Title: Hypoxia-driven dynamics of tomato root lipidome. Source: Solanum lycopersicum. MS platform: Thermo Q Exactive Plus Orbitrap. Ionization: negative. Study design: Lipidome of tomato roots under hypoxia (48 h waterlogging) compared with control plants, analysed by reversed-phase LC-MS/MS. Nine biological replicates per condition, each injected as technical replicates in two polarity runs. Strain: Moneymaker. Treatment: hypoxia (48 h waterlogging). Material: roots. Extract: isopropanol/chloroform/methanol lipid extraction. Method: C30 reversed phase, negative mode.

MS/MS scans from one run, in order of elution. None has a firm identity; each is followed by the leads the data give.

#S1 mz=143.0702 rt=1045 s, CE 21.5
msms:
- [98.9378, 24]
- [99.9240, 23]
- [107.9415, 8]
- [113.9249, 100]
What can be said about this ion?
Reads as inorganic or metal-containing ion. This scan alone may not settle the call. Estimated probability 0.78. The spectrum may be mixed.

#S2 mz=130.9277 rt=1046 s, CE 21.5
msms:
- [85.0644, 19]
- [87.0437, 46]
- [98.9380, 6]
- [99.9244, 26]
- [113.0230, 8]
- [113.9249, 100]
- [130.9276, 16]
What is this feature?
Reads as inorganic or metal-containing ion. Estimated probability 0.80. The spectrum may be mixed.

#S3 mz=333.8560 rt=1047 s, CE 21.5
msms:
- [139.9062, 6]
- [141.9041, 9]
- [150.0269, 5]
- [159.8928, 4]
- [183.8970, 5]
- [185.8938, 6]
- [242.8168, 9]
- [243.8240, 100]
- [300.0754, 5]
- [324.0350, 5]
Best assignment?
Reads as inorganic or metal-containing ion. Estimated probability 0.80.

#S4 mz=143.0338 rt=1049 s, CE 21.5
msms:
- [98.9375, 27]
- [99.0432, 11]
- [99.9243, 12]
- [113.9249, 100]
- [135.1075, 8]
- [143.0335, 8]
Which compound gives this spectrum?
Reads as inorganic or metal-containing ion. Estimated probability 0.80. The spectrum may be mixed.

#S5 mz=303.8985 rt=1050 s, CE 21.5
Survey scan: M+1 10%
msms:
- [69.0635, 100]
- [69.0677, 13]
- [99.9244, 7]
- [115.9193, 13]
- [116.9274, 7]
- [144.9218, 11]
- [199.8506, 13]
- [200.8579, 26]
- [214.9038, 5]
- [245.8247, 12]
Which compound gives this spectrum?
Reads as inorganic or metal-containing ion. Estimated probability 0.80.

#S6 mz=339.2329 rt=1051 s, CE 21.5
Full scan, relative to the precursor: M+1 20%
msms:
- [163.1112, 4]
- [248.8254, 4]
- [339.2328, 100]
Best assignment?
The ion is C23H31O2-.

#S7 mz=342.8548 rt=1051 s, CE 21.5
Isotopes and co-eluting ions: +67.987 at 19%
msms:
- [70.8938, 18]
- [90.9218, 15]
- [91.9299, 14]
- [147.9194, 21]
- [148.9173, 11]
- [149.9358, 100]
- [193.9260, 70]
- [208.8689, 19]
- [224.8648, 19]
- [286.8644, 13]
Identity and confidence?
Reads as inorganic or metal-containing ion. Estimated probability 0.80.

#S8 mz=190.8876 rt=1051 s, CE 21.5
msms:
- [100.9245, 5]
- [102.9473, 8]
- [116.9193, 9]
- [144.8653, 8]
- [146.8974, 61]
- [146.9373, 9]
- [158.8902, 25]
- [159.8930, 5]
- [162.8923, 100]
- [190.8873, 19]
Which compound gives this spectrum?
Reads as inorganic or metal-containing ion. Estimated probability 0.80.
